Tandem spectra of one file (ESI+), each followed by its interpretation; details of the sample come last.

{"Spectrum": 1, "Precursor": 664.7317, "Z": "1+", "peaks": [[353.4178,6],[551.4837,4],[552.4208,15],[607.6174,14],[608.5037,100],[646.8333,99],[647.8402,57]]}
Reads as inorganic or metal-containing ion. Eluted at 29.3 min.

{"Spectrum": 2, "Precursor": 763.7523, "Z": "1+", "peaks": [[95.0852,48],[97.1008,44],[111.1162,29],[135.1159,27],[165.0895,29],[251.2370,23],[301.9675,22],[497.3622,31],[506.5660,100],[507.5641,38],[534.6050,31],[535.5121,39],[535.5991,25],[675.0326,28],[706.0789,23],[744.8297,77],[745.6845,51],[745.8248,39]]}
Best ion formula, uncertain: C50H99O4+. A better scan would help confirm this. Eluted at 29.4 min.

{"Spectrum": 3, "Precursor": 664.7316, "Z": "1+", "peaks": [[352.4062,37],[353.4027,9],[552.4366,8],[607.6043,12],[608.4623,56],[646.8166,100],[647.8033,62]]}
Reads as inorganic or metal-containing ion. A better scan would help confirm this. Eluted at 29.1 min.

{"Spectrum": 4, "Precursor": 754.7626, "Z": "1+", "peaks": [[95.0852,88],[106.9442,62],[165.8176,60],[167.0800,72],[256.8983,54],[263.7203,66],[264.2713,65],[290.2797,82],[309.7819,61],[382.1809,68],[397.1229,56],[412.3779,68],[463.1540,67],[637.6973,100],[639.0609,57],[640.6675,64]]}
Best ion formula, uncertain: C48H100NO4+. Eluted at 29.3 min.

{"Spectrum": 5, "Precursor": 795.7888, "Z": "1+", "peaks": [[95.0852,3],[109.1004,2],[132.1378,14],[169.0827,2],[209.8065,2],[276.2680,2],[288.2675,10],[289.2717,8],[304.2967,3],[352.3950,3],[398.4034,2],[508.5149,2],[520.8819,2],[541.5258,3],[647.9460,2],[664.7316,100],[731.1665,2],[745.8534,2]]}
Best ion formula, uncertain: C50H103N2O4+. Another ion of the same compound would help confirm this. Eluted at 29.2 min.
Assigned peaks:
- m/z 664.7316 C45H94NO+
- m/z 289.2717 C17H37O3+
- m/z 288.2675 C20H34N+
- m/z 132.1378 C7H18NO+

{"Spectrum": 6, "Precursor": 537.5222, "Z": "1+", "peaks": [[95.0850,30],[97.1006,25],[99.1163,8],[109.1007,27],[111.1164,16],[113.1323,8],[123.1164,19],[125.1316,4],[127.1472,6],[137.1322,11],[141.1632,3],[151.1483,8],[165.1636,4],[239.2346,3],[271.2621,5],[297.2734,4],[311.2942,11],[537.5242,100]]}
Ranked ion formulas (unconfirmed): C35H69O3+ (88% of fragment height). Top candidate: [M+H]+ of C35H68O3. If C35H69O3+: peaks explained: 311.2942 C20H39O2+, 271.2621 C17H35O2+, 165.1636 C12H21+, 151.1483 C11H19+, 141.1632 C10H21+, 137.1322 C10H17+, 127.1472 C9H19+, 125.1316 C9H17+, 123.1164 C9H15+, 113.1323 C8H17+, 111.1164 C8H15+, 109.1007 C8H13+, 99.1163 C7H15+, 97.1006 C7H13+, 95.0850 C7H11+. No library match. Eluted at 29.2 min.

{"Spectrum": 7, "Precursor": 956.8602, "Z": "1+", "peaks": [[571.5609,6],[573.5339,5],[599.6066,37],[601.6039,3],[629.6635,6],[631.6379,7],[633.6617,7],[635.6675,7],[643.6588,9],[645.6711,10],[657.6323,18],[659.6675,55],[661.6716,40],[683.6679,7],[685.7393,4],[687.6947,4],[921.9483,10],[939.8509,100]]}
Best ion formula, uncertain: C61H114NO6+. Eluted at 29.2 min.

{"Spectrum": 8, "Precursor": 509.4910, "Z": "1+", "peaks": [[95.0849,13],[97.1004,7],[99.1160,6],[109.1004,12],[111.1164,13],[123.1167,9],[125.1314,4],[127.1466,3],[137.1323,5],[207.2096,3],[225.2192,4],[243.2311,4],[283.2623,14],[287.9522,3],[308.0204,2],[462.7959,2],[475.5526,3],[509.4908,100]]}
Best ion formula, uncertain: C33H65O3+. Possibly formed in the source. Eluted at 29.2 min.
Assigned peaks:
- m/z 509.4908 C33H65O3+ precursor
- m/z 283.2623 C18H35O2+
- m/z 243.2311 C15H31O2+
- m/z 207.2096 C15H27+
- m/z 137.1323 C10H17+
- m/z 125.1314 C9H17+
- m/z 123.1167 C9H15+
- m/z 111.1164 C8H15+
- m/z 109.1004 C8H13+
- m/z 99.1160 C7H15+
- m/z 97.1004 C7H13+
- m/z 95.0849 C7H11+

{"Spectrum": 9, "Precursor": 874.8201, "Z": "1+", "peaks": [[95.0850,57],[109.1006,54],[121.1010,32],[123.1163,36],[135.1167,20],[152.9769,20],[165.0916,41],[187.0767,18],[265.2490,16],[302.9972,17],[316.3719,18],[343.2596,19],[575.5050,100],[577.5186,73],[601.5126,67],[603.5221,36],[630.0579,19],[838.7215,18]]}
Best ion formula, uncertain: C56H108NO5+. Eluted at 29.3 min.

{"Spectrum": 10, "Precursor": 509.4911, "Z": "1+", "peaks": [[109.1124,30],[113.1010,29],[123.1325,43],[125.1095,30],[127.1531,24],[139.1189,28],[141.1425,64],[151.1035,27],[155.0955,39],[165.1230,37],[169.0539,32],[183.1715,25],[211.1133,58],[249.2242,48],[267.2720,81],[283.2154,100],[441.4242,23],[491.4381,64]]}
Best ion formula, uncertain: C33H65O3+. A better scan would help confirm this. Much of the strong signal is not assigned to this ion. Eluted at 29.3 min.

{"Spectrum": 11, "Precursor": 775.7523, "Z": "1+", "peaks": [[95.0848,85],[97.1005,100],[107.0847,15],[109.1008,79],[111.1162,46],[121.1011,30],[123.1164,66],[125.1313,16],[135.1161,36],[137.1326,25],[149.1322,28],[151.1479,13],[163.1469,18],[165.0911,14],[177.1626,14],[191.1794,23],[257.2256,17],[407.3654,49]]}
Best ion formula, uncertain: C51H99O4+. Another ion of the same compound would help confirm this. Eluted at 29.2 min.
Assigned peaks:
- m/z 407.3654 C30H47+
- m/z 257.2256 C19H29+
- m/z 191.1794 C14H23+
- m/z 177.1626 C13H21+
- m/z 165.0911 C10H13O2+
- m/z 163.1469 C12H19+
- m/z 151.1479 C11H19+
- m/z 149.1322 C11H17+
- m/z 137.1326 C10H17+
- m/z 135.1161 C10H15+
- m/z 125.1313 C9H17+
- m/z 123.1164 C9H15+
- m/z 121.1011 C9H13+
- m/z 111.1162 C8H15+
- m/z 109.1008 C8H13+
- m/z 107.0847 C8H11+
- m/z 97.1005 C7H13+
- m/z 95.0848 C7H11+

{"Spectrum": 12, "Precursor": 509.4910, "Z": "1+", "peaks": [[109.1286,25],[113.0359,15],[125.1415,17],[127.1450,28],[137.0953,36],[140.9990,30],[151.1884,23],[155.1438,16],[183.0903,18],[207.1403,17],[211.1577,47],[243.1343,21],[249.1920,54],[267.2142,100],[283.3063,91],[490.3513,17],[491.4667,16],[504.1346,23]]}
Best ion formula, uncertain: C33H65O3+. A better scan would help confirm this. Much of the strong signal is not assigned to this ion. Eluted at 29.2 min.

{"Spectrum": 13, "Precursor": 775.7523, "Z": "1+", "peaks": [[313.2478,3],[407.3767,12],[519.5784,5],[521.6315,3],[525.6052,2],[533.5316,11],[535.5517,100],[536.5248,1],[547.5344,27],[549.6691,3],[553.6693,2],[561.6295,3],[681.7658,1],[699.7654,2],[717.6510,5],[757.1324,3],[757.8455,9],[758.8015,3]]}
Best ion formula, uncertain: C51H99O4+. Another ion of the same compound would help confirm this. Much of the strong signal is not assigned to this ion. Eluted at 29.2 min.

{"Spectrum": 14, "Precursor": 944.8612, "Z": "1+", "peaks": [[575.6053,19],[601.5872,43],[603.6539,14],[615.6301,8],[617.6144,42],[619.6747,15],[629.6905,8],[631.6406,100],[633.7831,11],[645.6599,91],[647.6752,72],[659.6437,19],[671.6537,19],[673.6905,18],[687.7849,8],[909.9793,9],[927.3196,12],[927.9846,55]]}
Best ion formula, uncertain: C60H114NO6+. Eluted at 29.3 min.

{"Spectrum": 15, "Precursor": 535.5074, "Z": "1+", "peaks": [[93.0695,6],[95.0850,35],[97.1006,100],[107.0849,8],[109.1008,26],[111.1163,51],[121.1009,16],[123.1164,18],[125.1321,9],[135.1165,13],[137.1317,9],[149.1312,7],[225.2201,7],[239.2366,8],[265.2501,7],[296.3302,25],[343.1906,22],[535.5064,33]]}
Ranked ion formulas (unconfirmed): C35H67O3+ (75% of fragment height). If C35H67O3+: fragment formulas: 239.2366 C16H31O+, 225.2201 C15H29O+, 149.1312 C11H17+, 137.1317 C10H17+, 135.1165 C10H15+, 125.1321 C9H17+, 123.1164 C9H15+, 121.1009 C9H13+, 111.1163 C8H15+, 109.1008 C8H13+, 107.0849 C8H11+, 97.1006 C7H13+, 95.0850 C7H11+, 93.0695 C7H9+. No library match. Eluted at 29.2 min.

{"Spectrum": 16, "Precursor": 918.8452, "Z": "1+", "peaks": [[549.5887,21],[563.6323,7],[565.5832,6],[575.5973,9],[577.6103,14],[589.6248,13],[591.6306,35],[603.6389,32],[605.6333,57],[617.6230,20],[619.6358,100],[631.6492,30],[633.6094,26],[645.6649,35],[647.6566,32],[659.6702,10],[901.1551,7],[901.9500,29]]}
Composition C58H112NO6+; not identified further. Eluted at 29.2 min.

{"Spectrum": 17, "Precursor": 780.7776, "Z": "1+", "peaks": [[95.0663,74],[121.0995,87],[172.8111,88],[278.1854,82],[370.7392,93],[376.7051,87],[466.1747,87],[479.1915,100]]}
Best ion formula, uncertain: C50H102NO4+. A better scan would help confirm this. Eluted at 29.2 min.

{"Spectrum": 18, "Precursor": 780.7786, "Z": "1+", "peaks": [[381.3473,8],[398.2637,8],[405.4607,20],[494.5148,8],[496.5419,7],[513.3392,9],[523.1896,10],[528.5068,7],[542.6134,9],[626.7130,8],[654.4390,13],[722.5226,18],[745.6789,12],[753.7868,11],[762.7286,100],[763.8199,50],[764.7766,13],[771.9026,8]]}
Best ion formula, uncertain: C50H102NO4+. A better scan would help confirm this. Eluted at 29.4 min.

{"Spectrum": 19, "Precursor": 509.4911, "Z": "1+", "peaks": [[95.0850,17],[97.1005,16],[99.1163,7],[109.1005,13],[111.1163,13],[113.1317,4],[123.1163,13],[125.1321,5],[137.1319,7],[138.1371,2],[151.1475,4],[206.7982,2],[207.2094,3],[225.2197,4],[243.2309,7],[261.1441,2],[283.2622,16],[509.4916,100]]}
Best ion formula, uncertain: C33H65O3+. Eluted at 29.3 min.
Assigned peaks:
- m/z 509.4916 C33H65O3+ precursor
- m/z 283.2622 C18H35O2+
- m/z 243.2309 C15H31O2+
- m/z 225.2197 C15H29O+
- m/z 207.2094 C15H27+
- m/z 151.1475 C11H19+
- m/z 137.1319 C10H17+
- m/z 125.1321 C9H17+
- m/z 123.1163 C9H15+
- m/z 113.1317 C8H17+
- m/z 111.1163 C8H15+
- m/z 109.1005 C8H13+
- m/z 99.1163 C7H15+
- m/z 97.1005 C7H13+
- m/z 95.0850 C7H11+

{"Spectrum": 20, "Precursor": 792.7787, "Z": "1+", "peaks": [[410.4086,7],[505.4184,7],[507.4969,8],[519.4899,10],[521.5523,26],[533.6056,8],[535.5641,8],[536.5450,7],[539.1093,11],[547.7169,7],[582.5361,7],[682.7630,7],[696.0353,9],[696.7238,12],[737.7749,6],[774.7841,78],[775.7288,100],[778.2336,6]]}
Best ion formula, uncertain: C51H102NO4+. A better scan would help confirm this. Eluted at 29.1 min.

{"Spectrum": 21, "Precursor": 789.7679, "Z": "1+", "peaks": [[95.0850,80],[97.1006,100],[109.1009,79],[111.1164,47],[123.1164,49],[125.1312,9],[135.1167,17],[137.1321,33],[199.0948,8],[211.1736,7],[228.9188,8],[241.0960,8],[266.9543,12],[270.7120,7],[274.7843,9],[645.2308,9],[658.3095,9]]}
Best ion formula, uncertain: C52H101O4+. Another ion of the same compound would help confirm this. Eluted at 29.3 min.
Assigned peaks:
- m/z 137.1321 C10H17+
- m/z 135.1167 C10H15+
- m/z 125.1312 C9H17+
- m/z 123.1164 C9H15+
- m/z 111.1164 C8H15+
- m/z 109.1009 C8H13+
- m/z 97.1006 C7H13+
- m/z 95.0850 C7H11+

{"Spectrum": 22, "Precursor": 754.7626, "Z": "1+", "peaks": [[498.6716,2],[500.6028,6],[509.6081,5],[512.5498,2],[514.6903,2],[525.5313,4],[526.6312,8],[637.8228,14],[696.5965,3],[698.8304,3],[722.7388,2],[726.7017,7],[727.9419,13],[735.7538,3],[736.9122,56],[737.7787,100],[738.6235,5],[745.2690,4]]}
Best ion formula, uncertain: C48H100NO4+. A better scan would help confirm this. Eluted at 29.3 min.

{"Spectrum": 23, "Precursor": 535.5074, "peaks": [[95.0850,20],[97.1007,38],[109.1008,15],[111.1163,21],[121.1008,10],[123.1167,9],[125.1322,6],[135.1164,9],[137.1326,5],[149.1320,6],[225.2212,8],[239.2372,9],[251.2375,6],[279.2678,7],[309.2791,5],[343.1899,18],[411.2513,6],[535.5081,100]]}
Ranked ion formulas (unconfirmed): C35H67O3+ (73% of fragment height). If C35H67O3+: fragment formulas: 279.2678 C19H35O+, 225.2212 C15H29O+, 149.1320 C11H17+, 137.1326 C10H17+, 135.1164 C10H15+, 125.1322 C9H17+, 123.1167 C9H15+, 121.1008 C9H13+, 111.1163 C8H15+, 109.1008 C8H13+, 97.1007 C7H13+, 95.0850 C7H11+. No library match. Eluted at 29.3 min.

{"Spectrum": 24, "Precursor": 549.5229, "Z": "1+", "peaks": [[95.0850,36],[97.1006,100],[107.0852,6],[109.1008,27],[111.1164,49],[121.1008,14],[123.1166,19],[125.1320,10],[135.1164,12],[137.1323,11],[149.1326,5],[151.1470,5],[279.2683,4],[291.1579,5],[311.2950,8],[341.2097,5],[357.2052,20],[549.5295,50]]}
Best ion formula, uncertain: C36H69O3+. Eluted at 29.3 min.
Assigned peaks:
- m/z 279.2683 C19H35O+
- m/z 151.1470 C11H19+
- m/z 149.1326 C11H17+
- m/z 137.1323 C10H17+
- m/z 135.1164 C10H15+
- m/z 125.1320 C9H17+
- m/z 123.1166 C9H15+
- m/z 121.1008 C9H13+
- m/z 111.1164 C8H15+
- m/z 109.1008 C8H13+
- m/z 107.0852 C8H11+
- m/z 97.1006 C7H13+
- m/z 95.0850 C7H11+

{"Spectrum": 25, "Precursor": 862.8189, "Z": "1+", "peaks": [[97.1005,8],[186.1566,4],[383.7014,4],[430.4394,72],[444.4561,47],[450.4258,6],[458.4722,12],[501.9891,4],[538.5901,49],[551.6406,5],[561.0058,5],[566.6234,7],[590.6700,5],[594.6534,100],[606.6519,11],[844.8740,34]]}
Best ion formula, uncertain: C55H108NO5+. Eluted at 29.4 min.
Assigned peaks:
- m/z 606.6519 C41H84NO+
- m/z 594.6534 C40H84NO+
- m/z 566.6234 C38H80NO+
- m/z 538.5901 C36H76NO+
- m/z 458.4722 C32H60N+
- m/z 444.4561 C31H58N+
- m/z 430.4394 C30H56N+
- m/z 97.1005 C7H13+

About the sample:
Source given for the study: soil microbial community
Instrument: LTQ Orbitrap Velos Pro
This injection: material: arid grassland soil; treatment: rewetting with water to 19% gravimetric water; time: 20 min after wet-up; method: LC-MS/MS positive mode, reversed-phase lipidomics
Data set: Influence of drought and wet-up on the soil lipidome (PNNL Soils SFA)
Keywords: soil lipidomics, drought, wet-up
Repository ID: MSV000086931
